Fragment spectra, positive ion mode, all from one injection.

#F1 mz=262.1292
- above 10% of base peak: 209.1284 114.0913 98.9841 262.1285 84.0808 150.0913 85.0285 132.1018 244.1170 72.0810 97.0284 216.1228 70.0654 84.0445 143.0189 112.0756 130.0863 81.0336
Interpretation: Tentative composition C11H20NO6+. This scan alone may not settle the call. Confidence 0.75. It comes off at 20 s.
Peaks:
  262.1285 precursor
  244.1170 C11H18NO5+ (H2O lost)
  216.1228 C10H18NO4+ (CH2O2 lost)
  150.0913 C9H12NO+ (C2H8O5 lost)
  132.1018 C6H14NO2+ (C5H6O4 lost)
  130.0863 C6H12NO2+ (C5H8O4 lost)
  114.0913 C6H12NO+ (C5H8O5 lost)
  112.0756 C6H10NO+ (C5H10O5 lost)
  97.0284 C5H5O2+ (C6H15NO4 lost)
  85.0285 C4H5O2+ (C7H15NO4 lost)
  84.0808 C5H10N+ (C6H10O6 lost)
  84.0445 C4H6NO+ (C7H14O5 lost)
  81.0336 C5H5O+ (C6H15NO5 lost)
  72.0810 C4H10N+ (C7H10O6 lost)
  70.0654 C4H8N+ (C7H12O6 lost)

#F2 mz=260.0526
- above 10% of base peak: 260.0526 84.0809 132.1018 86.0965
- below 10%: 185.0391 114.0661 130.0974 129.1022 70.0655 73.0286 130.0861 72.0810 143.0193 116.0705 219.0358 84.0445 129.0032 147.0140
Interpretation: [M+K]+ of C8H15NO6; a weak lead is N-acetylglucosamine, CC(=O)NC1C(O)OC(CO)C(O)C1O or something close to it. This ion alone may not settle the call. Confidence 0.65. It comes off at 17 s.
Peaks:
  260.0526 precursor
  132.1018 C6H14NO2+ (C2HKO4 lost)
  130.0861 C6H12NO2+ (C2H3KO4 lost)
  116.0705 C5H10NO2+ (C3H5KO4 lost)
  86.0965 C5H12N+ (C3H3KO6 lost)
  84.0809 C5H10N+ (C3H5KO6 lost)
  84.0445 C4H6NO+ (C4H9KO5 lost)
  73.0286 C3H5O2+ (C5H10KNO4 lost)
  72.0810 C4H10N+ (C4H5KO6 lost)
  70.0655 C4H8N+ (C4H7KO6 lost)

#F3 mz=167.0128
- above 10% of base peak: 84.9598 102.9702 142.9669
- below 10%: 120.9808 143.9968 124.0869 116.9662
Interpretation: Reads as calcium adduct ion (CaC5H7N2O2+). Confidence 0.86. It comes off at 6 s.

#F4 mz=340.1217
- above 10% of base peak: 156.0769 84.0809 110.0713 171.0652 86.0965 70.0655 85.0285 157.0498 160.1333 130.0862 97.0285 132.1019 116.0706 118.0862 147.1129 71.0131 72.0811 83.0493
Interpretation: Tentative composition C12H22NO10+. This scan alone may not settle the call. Confidence 0.68. It comes off at 22 s.
Peaks:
  171.0652 C8H11O4+ (C4H11NO6 lost)
  160.1333 C8H18NO2+ (C4H4O8 lost)
  157.0498 C7H9O4+ (C5H13NO6 lost)
  97.0285 C5H5O2+
  85.0285 C4H5O2+
  83.0493 C5H7O+
  71.0131 C3H3O2+

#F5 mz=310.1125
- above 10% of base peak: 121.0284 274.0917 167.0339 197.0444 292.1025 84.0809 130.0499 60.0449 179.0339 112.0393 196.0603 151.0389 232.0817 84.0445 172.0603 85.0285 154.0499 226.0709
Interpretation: Tentatively N-acetylneuraminate, CC(=O)NC1C(O)CC(O)(C(=O)O)OC1C(O)C(O)CO (C11H19NO9, [M+H]+). Likely class: Organooxygen compounds. Confidence 0.66. It comes off at 20 s.
Peaks:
  292.1025 C11H18NO8+ (H2O lost)
  274.0917 C11H16NO7+ (2 H2O lost)
  232.0817 C9H14NO6+ (C2H6O3 lost)
  226.0709 C10H12NO5+ (CH8O4 lost)
  197.0444 C9H9O5+ (C2H11NO4 lost)
  196.0603 C9H10NO4+ (C2H10O5 lost)
  179.0339 C9H7O4+ (C2H13NO5 lost)
  172.0603 C7H10NO4+ (C4H10O5 lost)
  167.0339 C8H7O4+ (C3H13NO5 lost)
  154.0499 C7H8NO3+ (C4H12O6 lost)
  151.0389 C8H7O3+ (C3H13NO6 lost)
  130.0499 C5H8NO3+ (C6H12O6 lost)
  121.0284 C7H5O2+ (C4H15NO7 lost)
  112.0393 C5H6NO2+ (C6H14O7 lost)
  85.0285 C4H5O2+
  84.0809 C5H10N+
  84.0445 C4H6NO+
  60.0449 C2H6NO+
Possible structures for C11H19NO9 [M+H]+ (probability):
  N-acetylneuraminate, CC(=O)NC1C(O)CC(O)(C(=O)O)OC1C(O)C(O)CO, p=66%
  Aceneuramic acid, CC(=O)NC(C(O)CC(=O)C(=O)O)C(O)C(O)C(O)CO, p=6%
  something else, p=28%

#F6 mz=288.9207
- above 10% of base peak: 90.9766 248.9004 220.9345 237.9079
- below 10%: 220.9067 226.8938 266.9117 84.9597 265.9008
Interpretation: Likely inorganic or metal-containing ion. Confidence 0.80. It comes off at 6 s.

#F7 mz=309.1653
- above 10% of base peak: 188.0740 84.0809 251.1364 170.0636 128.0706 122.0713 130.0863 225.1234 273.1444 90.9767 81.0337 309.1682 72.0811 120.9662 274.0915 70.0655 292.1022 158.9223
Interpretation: Composition C12H25N2O7+; not identified further. This scan alone may not settle the call. It comes off at 15 s.

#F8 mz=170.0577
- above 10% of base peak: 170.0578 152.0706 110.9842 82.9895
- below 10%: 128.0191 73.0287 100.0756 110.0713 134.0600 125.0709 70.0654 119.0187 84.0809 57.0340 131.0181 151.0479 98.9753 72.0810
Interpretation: Precursor loses C3H9N to 110.9842, H3PO4 to 72.0810. Fragments with one fitting formula: 73.0287 C3H5O2+, 72.0810 C4H10N+, 70.0654 C4H8N+, 57.0340 C3H5O+. Possible markers: 70.0654 (proline immonium). It comes off at 18 s.

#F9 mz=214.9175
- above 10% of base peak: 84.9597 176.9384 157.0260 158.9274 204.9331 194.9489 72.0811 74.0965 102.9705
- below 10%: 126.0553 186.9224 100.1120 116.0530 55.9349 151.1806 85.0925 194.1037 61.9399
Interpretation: Likely inorganic or metal-containing ion. Confidence 0.80. It comes off at 6 s.

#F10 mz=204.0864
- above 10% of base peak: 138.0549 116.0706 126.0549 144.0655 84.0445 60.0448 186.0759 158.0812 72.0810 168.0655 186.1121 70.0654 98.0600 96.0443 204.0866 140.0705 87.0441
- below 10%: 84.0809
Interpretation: [M+H-H2O]+ of C8H15NO6; probably N-acetylglucosamine, CC(=O)NC1C(O)OC(CO)C(O)C1O or a near isomer. Likely class: Organooxygen compounds. Confidence 0.75. It comes off at 20 s.
Peaks:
  204.0866 precursor
  186.0759 C8H12NO4+ (H2O lost)
  168.0655 C8H10NO3+ (2 H2O lost)
  158.0812 C7H12NO3+ (CH2O2 lost)
  144.0655 C6H10NO3+ (C2H4O2 lost)
  140.0705 C7H10NO2+ (CH2O2 + H2O lost)
  138.0549 C7H8NO2+ (CH6O3 lost)
  126.0549 C6H8NO2+ (C2H6O3 lost)
  116.0706 C5H10NO2+ (C3H4O3 lost)
  98.0600 C5H8NO+ (C3H6O4 lost)
  96.0443 C5H6NO+ (C3H8O4 lost)
  87.0441 C4H7O2+ (C4H7NO3 lost)
  84.0809 C5H10N+ (C3H4O5 lost)
  84.0445 C4H6NO+ (C4H8O4 lost)
  72.0810 C4H10N+ (C4H4O5 lost)
  70.0654 C4H8N+ (C4H6O5 lost)
  60.0448 C2H6NO+ (C6H8O4 lost)
Possible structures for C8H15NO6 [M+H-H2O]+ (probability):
  N-acetylglucosamine, CC(=O)NC1C(O)OC(CO)C(O)C1O, p=43%
  N-Acetyl-D-Mannosamine, CC(=O)NC(C=O)C(O)C(O)C(O)CO, p=5%
  CC(=O)NC1C(O)C(O)OC(CO)C1O, p=4%
  something else, p=48%

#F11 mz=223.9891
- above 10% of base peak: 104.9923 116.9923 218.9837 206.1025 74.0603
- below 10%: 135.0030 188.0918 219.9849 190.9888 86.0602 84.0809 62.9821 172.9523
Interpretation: Not annotated. It comes off at 14 s.

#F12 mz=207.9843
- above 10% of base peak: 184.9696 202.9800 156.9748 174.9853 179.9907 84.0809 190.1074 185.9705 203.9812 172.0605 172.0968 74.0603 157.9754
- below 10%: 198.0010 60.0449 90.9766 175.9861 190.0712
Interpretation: Likely inorganic or metal-containing ion. This scan alone may not settle the call. Confidence 0.57. It comes off at 15 s.

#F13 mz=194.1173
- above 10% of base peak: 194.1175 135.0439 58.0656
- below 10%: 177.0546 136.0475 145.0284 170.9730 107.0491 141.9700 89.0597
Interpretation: Tentatively (4-carboxyphenyl)methyl-trimethylazanium, C[N+](C)(C)Cc1ccc(C(=O)O)cc1 (C11H16NO2, [M]+). Confidence 0.55. It comes off at 13 s.
Peaks:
  194.1175 precursor
  135.0439 C8H7O2+ (C3H9N lost)
  107.0491 C7H7O+ (C4H9NO lost)
  58.0656 C3H8N+ (C8H8O2 lost)
Possible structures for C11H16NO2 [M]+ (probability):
  (4-carboxyphenyl)methyl-trimethylazanium, C[N+](C)(C)Cc1ccc(C(=O)O)cc1, p=55%
  (3-carboxyphenyl)methyl-trimethylazanium, C[N+](C)(C)Cc1cccc(C(=O)O)c1, p=6%
  something else, p=39%

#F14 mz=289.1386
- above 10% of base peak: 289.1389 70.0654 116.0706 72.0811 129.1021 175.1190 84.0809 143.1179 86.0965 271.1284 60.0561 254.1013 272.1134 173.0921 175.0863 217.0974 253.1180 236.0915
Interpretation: C12H21N2O6+; most likely C12H20N2O6 as [M+H]+. No structure assigned. Likely class: Diazines. This scan alone may not settle the call. Confidence 0.85. It comes off at 22 s.
Peaks:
  289.1389 precursor
  272.1134 C12H18NO6+ (NH3 lost)
  271.1284 C12H19N2O5+ (H2O lost)
  254.1013 C12H16NO5+ (H2O + NH3 lost)
  253.1180 C12H17N2O4+ (2 H2O lost)
  236.0915 C12H14NO4+ (2 H2O + NH3 lost)
  217.0974 C12H13N2O2+ (H8O4 lost)
  175.0863 C10H11N2O+ (C2H10O5 lost)
  173.0921 C7H13N2O3+ (C5H8O3 lost)
  143.1179 C7H15N2O+ (C5H6O5 lost)
  129.1021 C6H13N2O+ (C6H8O5 lost)
  116.0706 C5H10NO2+ (C7H11NO4 lost)
  86.0965 C5H12N+
  84.0809 C5H10N+
  72.0811 C4H10N+
  70.0654 C4H8N+

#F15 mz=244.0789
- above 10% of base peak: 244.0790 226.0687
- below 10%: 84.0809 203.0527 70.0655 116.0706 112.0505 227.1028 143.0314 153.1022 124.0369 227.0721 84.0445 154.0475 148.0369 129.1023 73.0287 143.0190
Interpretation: [M+Na]+ of C8H15NO6; a weak lead is N-acetylglucosamine, CC(=O)NC1C(O)OC(CO)C(O)C1O or something close to it. Likely class: Organooxygen compounds. Confidence 0.54. It comes off at 17 s.
Peaks:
  244.0790 precursor
  226.0687 C8H13NNaO5+ (H2O lost)
  203.0527 C6H12NaO6+ (C2H3N lost)
  154.0475 C5H9NNaO3+ (C3H6O3 lost)
  143.0314 C4H8NaO4+ (C4H7NO2 lost)
  124.0369 C4H7NNaO2+ (C4H8O4 lost)
  116.0706 C5H10NO2+ (C3H5NaO4 lost)
  84.0809 C5H10N+ (C3H5NaO6 lost)
  84.0445 C4H6NO+ (C4H9NaO5 lost)
  73.0287 C3H5O2+ (C5H10NNaO4 lost)
  70.0655 C4H8N+ (C4H7NaO6 lost)
Possible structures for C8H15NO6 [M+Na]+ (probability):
  N-acetylglucosamine, CC(=O)NC1C(O)OC(CO)C(O)C1O, p=35%
  N-Acetyl-D-Mannosamine, CC(=O)NC(C=O)C(O)C(O)C(O)CO, p=12%
  something else, p=53%

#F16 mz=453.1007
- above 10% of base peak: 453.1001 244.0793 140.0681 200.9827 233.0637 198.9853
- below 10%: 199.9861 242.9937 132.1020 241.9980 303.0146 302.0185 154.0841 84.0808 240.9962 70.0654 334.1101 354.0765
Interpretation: [2M+Na]+ of C5H14NO6P; a weak lead is glycerol-3-phosphoethanolamine, NCCOP(=O)(O)OCC(O)CO or something close to it. This ion alone may not settle the call. Confidence 0.54. It comes off at 17 s.
Peaks:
  453.1001 precursor
  302.0185 C7H14NO8P2+ (C3H14NNaO4 lost)
  132.1020 C6H14NO2+
  84.0808 C5H10N+
  70.0654 C4H8N+

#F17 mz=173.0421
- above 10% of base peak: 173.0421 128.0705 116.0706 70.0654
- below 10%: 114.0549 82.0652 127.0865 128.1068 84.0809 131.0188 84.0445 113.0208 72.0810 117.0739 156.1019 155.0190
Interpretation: Not annotated. It comes off at 17 s.

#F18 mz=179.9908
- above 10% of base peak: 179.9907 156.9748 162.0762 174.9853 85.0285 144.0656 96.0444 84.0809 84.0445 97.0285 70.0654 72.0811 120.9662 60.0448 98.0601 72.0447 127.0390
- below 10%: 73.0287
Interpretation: Tentative composition C5H3NNaO5+. May be an in-source fragment. Much of the strong signal is not assigned to this ion. It comes off at 15 s.

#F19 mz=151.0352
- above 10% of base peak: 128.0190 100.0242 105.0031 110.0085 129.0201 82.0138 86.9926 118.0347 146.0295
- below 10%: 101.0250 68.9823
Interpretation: Reads as magnesium adduct ion (MgC5H7N2O2+). Confidence 0.79. It comes off at 14 s.

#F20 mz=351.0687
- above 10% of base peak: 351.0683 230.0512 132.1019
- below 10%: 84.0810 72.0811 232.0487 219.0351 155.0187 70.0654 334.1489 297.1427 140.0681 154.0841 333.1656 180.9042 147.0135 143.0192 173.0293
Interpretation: Fragments with one fitting formula: 84.0810 C5H10N+, 72.0811 C4H10N+, 70.0654 C4H8N+. Possible markers: 84.0810 (lysine or pipecolate immonium), 70.0654 (proline immonium). It comes off at 17 s.

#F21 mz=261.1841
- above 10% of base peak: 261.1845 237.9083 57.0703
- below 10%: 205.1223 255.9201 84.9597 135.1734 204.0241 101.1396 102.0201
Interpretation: Tentative composition C17H25O2+. This scan alone may not settle the call. It comes off at 7 s.

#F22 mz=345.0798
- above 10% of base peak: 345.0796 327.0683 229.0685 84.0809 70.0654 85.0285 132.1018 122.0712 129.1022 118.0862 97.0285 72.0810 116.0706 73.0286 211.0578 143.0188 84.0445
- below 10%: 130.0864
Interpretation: Candidate ion formulas, none certain: C8H18N4O9P+, score 0.22. Precursor loses H2O to 327.0683. Fragments with one fitting formula: 130.0864 C6H12NO2+, 118.0862 C5H12NO2+, 116.0706 C5H10NO2+, 85.0285 C4H5O2+, 84.0809 C5H10N+, 84.0445 C4H6NO+, 73.0286 C3H5O2+, 72.0810 C4H10N+, 70.0654 C4H8N+. Possible markers: 84.0809 (lysine or pipecolate immonium), 84.0445 (glutamate or glutamine fragment), 70.0654 (proline immonium). It comes off at 18 s.

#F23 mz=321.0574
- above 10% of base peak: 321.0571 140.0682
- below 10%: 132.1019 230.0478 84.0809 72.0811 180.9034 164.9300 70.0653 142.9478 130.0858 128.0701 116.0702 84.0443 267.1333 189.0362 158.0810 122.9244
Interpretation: Fragments with one fitting formula: 116.0702 C5H10NO2+, 84.0809 C5H10N+, 84.0443 C4H6NO+, 72.0811 C4H10N+, 70.0653 C4H8N+. Possible markers: 84.0809 (lysine or pipecolate immonium), 70.0653 (proline immonium). It comes off at 16 s.

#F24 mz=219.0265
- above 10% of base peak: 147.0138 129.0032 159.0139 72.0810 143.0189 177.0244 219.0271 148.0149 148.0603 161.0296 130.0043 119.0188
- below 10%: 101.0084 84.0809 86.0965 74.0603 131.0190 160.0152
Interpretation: Tentative composition C6H12KO6+. This scan alone may not settle the call. Much of the strong signal is not assigned to this ion. It comes off at 16 s.

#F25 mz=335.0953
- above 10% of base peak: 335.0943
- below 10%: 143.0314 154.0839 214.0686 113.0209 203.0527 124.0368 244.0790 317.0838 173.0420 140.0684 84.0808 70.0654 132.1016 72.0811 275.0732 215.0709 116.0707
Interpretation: Candidate ion formulas, none certain: C12H16N4NaO6+, score 0.14. Precursor loses H2O to 317.0838, C2H4O2 to 275.0732, C5H8O4 to 203.0527, C6H10O5 to 173.0420. Fragments with one fitting formula: 116.0707 C5H10NO2+, 84.0808 C5H10N+, 72.0811 C4H10N+, 70.0654 C4H8N+. Possible markers: 84.0808 (lysine or pipecolate immonium), 70.0654 (proline immonium). It comes off at 17 s.

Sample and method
Sample origin: Mus musculus
Instrument: Q Exactive
Study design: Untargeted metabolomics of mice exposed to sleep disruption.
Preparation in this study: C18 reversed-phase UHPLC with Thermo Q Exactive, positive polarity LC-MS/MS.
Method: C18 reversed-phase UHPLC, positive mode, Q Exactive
Treatment: sleep disruption (group not specified)
Strain: C57BL/6N
Dataset: ONR MouseStudy
MassIVE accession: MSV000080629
